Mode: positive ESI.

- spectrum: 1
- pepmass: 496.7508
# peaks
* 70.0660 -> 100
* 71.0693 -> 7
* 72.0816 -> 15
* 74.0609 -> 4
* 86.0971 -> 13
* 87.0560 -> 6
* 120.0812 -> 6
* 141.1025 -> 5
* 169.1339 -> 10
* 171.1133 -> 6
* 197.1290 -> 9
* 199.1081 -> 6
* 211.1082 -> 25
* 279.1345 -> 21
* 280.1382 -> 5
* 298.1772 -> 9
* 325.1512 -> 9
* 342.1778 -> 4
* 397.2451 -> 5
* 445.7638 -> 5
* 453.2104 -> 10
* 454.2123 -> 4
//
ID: Small ions: 171.1133 C8H15N2O2+, 169.1339 C9H17N2O+, 141.1025 C7H13N2O+, 120.0812 C8H10N+, 87.0560 C3H7N2O+, 86.0971 C5H12N+. Formula: undetermined. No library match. It comes off at 11.5 min.

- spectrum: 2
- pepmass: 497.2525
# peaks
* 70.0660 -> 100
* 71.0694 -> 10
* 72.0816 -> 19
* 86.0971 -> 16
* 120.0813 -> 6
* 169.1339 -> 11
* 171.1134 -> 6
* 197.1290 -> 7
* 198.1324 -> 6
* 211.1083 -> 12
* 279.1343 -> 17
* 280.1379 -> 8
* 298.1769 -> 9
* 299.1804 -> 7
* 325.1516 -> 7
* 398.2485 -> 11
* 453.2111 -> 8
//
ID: Small ions: 171.1134 C8H15N2O2+, 169.1339 C9H17N2O+, 120.0813 C8H10N+, 86.0971 C5H12N+. Formula: undetermined. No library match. It comes off at 11.5 min.

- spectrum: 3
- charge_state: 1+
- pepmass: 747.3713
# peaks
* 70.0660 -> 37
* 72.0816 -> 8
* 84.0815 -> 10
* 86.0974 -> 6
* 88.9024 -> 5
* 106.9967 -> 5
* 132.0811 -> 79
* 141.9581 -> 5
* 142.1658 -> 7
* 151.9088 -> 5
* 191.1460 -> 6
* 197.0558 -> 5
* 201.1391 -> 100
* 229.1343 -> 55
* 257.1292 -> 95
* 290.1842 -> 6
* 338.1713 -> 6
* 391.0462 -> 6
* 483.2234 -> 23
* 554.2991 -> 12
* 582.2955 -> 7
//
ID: Small ions: 132.0811 C9H10N+, 84.0815 C5H10N+. Tentative formulas, best first: C38H55N2O13+, score 0.24. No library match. It comes off at 11.6 min.

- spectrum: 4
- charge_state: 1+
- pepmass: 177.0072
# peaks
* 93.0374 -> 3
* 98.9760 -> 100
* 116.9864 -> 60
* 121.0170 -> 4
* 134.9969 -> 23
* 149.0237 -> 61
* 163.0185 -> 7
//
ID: Probably not a sample metabolite as such: calcium adduct ion, CaC4H9O5+. It comes off at 11.6 min.

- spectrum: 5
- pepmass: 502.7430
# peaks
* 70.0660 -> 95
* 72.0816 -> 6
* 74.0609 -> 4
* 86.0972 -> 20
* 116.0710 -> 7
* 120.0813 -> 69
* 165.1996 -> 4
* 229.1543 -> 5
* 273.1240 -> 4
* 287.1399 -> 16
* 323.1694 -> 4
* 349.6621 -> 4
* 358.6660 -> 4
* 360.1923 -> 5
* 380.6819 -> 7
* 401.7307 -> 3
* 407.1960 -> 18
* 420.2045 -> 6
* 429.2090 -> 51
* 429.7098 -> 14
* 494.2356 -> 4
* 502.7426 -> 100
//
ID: Small ions: 120.0813 C8H10N+, 116.0710 C5H10NO2+, 86.0972 C5H12N+. Formula: undetermined. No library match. It comes off at 11.6 min.

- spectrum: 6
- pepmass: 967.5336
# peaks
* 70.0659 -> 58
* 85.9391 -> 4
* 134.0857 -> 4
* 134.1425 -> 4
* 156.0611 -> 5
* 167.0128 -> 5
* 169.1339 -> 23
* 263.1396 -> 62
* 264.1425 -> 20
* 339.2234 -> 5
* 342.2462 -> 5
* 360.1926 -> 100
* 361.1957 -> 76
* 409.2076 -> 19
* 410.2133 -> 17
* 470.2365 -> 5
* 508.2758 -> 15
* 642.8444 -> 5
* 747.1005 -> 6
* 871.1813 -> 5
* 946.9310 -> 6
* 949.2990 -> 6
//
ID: Tentative composition C48H72N9O12+. The selected precursor is its M+1 isotope peak. It comes off at 11.6 min.

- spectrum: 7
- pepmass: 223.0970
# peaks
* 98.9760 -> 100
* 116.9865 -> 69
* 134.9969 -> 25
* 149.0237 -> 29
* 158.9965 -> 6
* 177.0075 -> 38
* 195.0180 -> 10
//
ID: Likely formula C12H14O4 ([M+H]+, ion C12H15O4+). Much of the strong signal is not assigned to this ion. It comes off at 11.7 min.

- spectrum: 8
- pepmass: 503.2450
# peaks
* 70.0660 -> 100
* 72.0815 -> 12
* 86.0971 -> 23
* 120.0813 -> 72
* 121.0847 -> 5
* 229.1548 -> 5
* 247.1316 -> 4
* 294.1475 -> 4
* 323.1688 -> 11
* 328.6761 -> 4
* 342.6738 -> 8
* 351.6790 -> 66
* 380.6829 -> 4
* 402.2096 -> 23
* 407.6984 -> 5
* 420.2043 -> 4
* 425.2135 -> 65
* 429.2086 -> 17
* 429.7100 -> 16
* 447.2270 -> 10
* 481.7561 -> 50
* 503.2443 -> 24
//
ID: Small ions: 120.0813 C8H10N+, 86.0971 C5H12N+. Formula: undetermined. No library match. It comes off at 11.7 min.

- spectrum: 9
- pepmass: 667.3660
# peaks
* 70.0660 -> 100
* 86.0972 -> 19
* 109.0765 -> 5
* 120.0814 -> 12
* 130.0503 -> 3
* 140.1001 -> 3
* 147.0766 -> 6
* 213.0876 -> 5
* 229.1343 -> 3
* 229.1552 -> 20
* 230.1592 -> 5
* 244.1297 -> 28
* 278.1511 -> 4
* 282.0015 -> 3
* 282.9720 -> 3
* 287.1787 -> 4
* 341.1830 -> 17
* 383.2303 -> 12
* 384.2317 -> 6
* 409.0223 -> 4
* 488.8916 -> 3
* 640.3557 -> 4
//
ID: Tentative composition C34H48N7O7+. The selected precursor is its M+1 isotope peak. It comes off at 11.7 min.

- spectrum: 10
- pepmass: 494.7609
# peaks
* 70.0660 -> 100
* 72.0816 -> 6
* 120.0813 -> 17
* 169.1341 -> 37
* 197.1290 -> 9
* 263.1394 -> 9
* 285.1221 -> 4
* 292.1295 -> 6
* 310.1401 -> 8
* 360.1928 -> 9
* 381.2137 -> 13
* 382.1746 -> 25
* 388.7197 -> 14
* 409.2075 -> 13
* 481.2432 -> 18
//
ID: Small ions: 169.1341 C9H17N2O+, 120.0813 C8H10N+. Formula: undetermined. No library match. It comes off at 11.7 min.

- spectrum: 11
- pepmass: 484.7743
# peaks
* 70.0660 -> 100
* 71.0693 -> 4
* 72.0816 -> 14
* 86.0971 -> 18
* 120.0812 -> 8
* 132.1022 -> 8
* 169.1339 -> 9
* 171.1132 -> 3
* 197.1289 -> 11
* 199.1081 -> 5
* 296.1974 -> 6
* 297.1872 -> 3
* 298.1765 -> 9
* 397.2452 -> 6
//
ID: Small ions: 169.1339 C9H17N2O+, 132.1022 C6H14NO2+, 120.0812 C8H10N+, 86.0971 C5H12N+. Formula: undetermined. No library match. It comes off at 11.7 min.

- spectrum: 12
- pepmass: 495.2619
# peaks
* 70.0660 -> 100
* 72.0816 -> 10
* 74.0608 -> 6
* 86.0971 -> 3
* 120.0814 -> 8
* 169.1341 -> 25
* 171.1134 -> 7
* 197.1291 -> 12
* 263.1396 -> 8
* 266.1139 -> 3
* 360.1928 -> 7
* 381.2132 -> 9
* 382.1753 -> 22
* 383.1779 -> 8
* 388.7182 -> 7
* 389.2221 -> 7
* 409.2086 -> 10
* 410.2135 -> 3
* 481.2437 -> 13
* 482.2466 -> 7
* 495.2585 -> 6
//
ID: Small ions: 171.1134 C8H15N2O2+, 169.1341 C9H17N2O+, 120.0814 C8H10N+, 74.0608 C3H8NO+. Formula: undetermined. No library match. It comes off at 11.7 min.

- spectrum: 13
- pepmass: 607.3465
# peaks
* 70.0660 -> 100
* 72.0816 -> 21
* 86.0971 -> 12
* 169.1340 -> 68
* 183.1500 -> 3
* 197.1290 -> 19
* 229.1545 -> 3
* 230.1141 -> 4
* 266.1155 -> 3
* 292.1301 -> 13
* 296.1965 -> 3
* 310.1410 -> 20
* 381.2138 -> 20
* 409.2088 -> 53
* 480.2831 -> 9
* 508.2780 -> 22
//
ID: Tentative composition C29H47N6O8+. It comes off at 11.7 min.
Peak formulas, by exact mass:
70.0660 C4H8N+
72.0816 C4H10N+
86.0971 C5H12N+
169.1340 C9H17N2O+
197.1290 C10H17N2O2+
230.1141 C9H16N3O4+
292.1301 C14H18N3O4+
310.1410 C14H20N3O5+
381.2138 C18H29N4O5+
409.2088 C19H29N4O6+
480.2831 C23H38N5O6+
508.2780 C24H38N5O7+

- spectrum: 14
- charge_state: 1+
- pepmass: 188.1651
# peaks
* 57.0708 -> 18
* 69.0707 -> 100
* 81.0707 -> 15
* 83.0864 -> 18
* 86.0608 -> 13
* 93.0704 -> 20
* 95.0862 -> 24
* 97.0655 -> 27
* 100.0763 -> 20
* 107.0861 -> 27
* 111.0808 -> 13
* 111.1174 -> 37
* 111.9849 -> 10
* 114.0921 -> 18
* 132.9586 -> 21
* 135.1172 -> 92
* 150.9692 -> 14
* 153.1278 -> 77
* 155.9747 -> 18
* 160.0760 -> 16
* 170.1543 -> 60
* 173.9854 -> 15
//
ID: Likely formula C10H21NO2 ([M+H]+, ion C10H22NO2+). It comes off at 11.8 min.
Peak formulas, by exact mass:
57.0708 C4H9+
69.0707 C5H9+
81.0707 C6H9+
83.0864 C6H11+
86.0608 C4H8NO+
93.0704 C7H9+
95.0862 C7H11+
97.0655 C6H9O+
100.0763 C5H10NO+
107.0861 C8H11+
111.0808 C7H11O+
111.1174 C8H15+
114.0921 C6H12NO+
135.1172 C10H15+
153.1278 C10H17O+
170.1543 C10H20NO+

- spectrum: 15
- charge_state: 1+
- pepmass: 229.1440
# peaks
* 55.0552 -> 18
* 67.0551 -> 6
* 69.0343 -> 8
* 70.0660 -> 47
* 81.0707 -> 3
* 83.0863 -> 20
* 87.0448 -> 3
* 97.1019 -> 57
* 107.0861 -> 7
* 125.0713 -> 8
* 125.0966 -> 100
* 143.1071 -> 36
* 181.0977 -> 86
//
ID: Losses from the precursor: C5H8O4 to 97.1019, C6H10O4 to 83.0863. Small ions: 143.1071 C8H15O2+, 125.0966 C8H13O+, 107.0861 C8H11+, 97.1019 C7H13+. Formula: undetermined. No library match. It comes off at 11.9 min.

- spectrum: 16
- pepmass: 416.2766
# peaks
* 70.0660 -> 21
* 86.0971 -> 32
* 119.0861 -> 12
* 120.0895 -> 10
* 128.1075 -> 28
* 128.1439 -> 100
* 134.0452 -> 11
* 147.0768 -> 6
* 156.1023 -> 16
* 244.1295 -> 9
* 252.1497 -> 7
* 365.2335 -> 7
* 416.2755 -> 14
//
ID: Small ions: 156.1023 C8H14NO2+, 147.0768 C5H11N2O3+, 128.1439 C8H18N+, 128.1075 C7H14NO+, 119.0861 C9H11+, 86.0971 C5H12N+. Tentative formulas, best first: C20H38N3O6+, score 0.48. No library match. It comes off at 11.9 min.

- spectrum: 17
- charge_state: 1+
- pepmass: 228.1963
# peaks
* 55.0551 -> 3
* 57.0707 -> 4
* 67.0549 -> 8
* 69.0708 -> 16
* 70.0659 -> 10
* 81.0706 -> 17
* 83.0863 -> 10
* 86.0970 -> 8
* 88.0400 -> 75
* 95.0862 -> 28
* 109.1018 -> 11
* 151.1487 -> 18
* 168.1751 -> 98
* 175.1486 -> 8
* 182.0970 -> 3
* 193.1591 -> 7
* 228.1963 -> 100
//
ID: Likely formula C13H25NO2 ([M+H]+, ion C13H26NO2+). It comes off at 12.0 min.
Peak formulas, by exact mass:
57.0707 C4H9+
67.0549 C5H7+
69.0708 C5H9+
70.0659 C4H8N+
81.0706 C6H9+
83.0863 C6H11+
86.0970 C5H12N+
88.0400 C3H6NO2+
95.0862 C7H11+
109.1018 C8H13+
151.1487 C11H19+
168.1751 C11H22N+
175.1486 C13H19+
193.1591 C13H21O+
228.1963 C13H26NO2+ precursor

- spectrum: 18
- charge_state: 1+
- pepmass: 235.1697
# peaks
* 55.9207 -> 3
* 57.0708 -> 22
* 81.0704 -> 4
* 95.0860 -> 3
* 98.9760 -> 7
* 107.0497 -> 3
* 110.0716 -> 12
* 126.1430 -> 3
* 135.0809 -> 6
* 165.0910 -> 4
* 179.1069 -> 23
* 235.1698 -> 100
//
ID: Likely 3,5-Ditert-butyl-4-hydroxybenzaldehyde, CC(C)(C)c1cc(C=O)cc(C(C)(C)C)c1O (C15H22O2, [M+H]+). It comes off at 12.0 min.
Candidates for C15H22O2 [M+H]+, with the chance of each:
3,5-Ditert-butyl-4-hydroxybenzaldehyde, CC(C)(C)c1cc(C=O)cc(C(C)(C)C)c1O: 0.80
3,5-Di-tert-butylsalicylaldehyde, CC(C)(C)c1cc(C=O)c(O)c(C(C)(C)C)c1: 0.06
something else: 0.14
Peak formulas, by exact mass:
57.0708 C4H9+ (piece *C(C)(C)C)
81.0704 C6H9+
95.0860 C7H11+
107.0497 C7H7O+
135.0809 C9H11O+
165.0910 C10H13O2+
179.1069 C11H15O2+ (piece *c1cc(C=O)cc(C(C)(C)C)c1O)
235.1698 C15H23O2+ precursor

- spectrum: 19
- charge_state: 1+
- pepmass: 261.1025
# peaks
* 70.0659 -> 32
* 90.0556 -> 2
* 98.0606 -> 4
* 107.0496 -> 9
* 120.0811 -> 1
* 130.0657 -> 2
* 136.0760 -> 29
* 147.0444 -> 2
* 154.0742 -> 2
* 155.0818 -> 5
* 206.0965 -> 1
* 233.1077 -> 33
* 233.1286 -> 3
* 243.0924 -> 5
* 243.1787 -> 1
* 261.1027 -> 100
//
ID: Losses from the precursor: H2O to 243.0924, CO to 233.1077. Small ions: 155.0818 C7H11N2O2+, 136.0760 C8H10NO+, 98.0606 C5H8NO+, 90.0556 C3H8NO2+. Formula: undetermined. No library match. It comes off at 12.1 min.

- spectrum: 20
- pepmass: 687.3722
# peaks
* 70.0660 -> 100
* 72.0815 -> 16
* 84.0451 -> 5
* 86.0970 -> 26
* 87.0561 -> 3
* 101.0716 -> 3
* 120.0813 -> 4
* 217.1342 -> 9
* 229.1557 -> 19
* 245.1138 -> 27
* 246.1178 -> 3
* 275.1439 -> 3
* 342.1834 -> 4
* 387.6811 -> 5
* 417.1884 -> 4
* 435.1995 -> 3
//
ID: Likely formula C34H50N6O9 ([M+H]+, ion C34H51N6O9+). It comes off at 12.1 min.
Peak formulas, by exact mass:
70.0660 C4H8N+
72.0815 C4H10N+
84.0451 C4H6NO+
86.0970 C5H12N+
217.1342 C13H17N2O+
229.1557 C11H21N2O3+
245.1138 C10H17N2O5+

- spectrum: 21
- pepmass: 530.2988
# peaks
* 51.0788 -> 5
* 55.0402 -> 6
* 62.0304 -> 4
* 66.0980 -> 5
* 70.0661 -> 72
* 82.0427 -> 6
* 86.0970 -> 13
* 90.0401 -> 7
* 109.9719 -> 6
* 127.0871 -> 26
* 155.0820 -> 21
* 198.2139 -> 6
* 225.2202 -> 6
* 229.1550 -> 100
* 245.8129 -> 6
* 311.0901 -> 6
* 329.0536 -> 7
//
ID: [M+H]+ of C27H39N5O6; a weak lead is CCC(C)C(NC(=O)C1CCCN1C(=O)C(Cc1ccccc1)NC(=O)C1CCCN1C(=O)CN)C(=O)O or something close to it. Class: Polypeptides. It comes off at 12.1 min.
Candidates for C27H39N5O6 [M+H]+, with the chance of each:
CC(C)CC(NC(=O)C1CCCN1C(=O)C(Cc1ccccc1)NC(=O)C1CCCN1C(=O)CN)C(=O)O: 0.30
CCC(C)C(NC(=O)C1CCCN1C(=O)C(Cc1ccccc1)NC(=O)C1CCCN1C(=O)CN)C(=O)O: 0.21
something else: 0.49
Peak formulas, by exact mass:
70.0661 C4H8N+
86.0970 C5H12N+
127.0871 C6H11N2O+
155.0820 C7H11N2O2+
229.1550 C11H21N2O3+

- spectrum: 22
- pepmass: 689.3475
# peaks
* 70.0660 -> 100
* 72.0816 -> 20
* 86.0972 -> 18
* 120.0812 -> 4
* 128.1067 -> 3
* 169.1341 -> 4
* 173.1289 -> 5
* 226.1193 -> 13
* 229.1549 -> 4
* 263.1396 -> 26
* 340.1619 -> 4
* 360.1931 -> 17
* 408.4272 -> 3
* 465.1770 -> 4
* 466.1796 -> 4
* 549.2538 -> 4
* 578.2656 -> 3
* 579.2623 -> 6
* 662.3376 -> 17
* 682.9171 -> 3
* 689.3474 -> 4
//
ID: Losses from the precursor: HCN to 662.3376. Small ions: 173.1289 C8H17N2O2+, 86.0972 C5H12N+. Formula: undetermined. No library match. It comes off at 12.1 min.

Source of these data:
Organism: Pseudomonas baetica
Acquired on: Q Exactive
Preparation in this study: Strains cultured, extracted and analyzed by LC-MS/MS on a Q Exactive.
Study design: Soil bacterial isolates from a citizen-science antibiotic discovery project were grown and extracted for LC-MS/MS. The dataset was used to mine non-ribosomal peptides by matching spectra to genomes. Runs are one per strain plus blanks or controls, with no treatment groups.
Strain: 04-6(1)
Project: Tiny Earth JGI strains Batch 1
Keywords: Tiny Earth, JGI, Antibiotic Discovery
